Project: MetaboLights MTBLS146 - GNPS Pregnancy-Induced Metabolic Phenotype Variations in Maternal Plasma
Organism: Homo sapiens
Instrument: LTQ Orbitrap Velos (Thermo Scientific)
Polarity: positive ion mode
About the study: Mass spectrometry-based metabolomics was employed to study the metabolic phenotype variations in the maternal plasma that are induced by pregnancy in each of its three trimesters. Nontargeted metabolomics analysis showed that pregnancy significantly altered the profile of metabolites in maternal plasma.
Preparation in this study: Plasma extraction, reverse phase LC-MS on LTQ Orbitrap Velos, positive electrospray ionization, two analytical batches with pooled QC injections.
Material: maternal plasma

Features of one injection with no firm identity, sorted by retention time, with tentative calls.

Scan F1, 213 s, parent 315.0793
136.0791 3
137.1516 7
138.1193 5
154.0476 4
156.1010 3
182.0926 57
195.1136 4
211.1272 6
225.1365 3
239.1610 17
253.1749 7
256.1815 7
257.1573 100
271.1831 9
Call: Ion formula probably C10H16N2NaO8+. A better scan would help confirm this. Some main peaks are unassigned, so the spectrum may be mixed.

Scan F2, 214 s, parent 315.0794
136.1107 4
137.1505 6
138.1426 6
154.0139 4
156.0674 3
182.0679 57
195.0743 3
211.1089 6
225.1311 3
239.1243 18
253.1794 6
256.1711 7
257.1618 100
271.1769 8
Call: The ion is C10H16N2NaO8+. A better scan would help confirm this. Some main peaks are unassigned, so the spectrum may be mixed.

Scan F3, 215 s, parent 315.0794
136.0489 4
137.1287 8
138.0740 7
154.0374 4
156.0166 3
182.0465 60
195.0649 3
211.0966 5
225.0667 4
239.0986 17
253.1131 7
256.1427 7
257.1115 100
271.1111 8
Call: Ion formula probably C10H16N2NaO8+. A better scan would help confirm this. Some main peaks are unassigned, so the spectrum may be mixed.

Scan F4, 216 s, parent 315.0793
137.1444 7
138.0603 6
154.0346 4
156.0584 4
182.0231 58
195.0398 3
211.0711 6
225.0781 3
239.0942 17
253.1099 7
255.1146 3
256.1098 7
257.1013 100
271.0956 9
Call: Ion formula probably C10H16N2NaO8+. A better scan would help confirm this. Some main peaks are unassigned, so the spectrum may be mixed.

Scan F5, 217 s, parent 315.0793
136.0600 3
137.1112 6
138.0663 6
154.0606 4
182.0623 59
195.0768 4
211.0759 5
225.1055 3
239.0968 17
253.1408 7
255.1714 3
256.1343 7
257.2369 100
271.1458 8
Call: Ion formula probably C10H16N2NaO8+. A better scan would help confirm this. Some main peaks are unassigned, so the spectrum may be mixed.

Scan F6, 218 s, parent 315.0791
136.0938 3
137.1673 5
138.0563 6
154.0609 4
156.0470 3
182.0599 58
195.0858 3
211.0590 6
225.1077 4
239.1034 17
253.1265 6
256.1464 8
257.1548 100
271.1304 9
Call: Ion formula probably C10H16N2NaO8+. A better scan would help confirm this. Some main peaks are unassigned, so the spectrum may be mixed.

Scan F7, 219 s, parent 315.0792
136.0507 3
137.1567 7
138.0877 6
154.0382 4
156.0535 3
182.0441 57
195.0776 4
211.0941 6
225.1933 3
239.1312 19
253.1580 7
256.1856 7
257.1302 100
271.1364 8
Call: The ion is C10H16N2NaO8+. A better scan would help confirm this. Some main peaks are unassigned, so the spectrum may be mixed.

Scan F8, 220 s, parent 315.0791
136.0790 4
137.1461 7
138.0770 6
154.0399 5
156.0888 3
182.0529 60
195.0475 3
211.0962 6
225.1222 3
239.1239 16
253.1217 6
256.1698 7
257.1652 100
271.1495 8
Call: Ion formula probably C10H16N2NaO8+. A better scan would help confirm this. Some main peaks are unassigned, so the spectrum may be mixed.
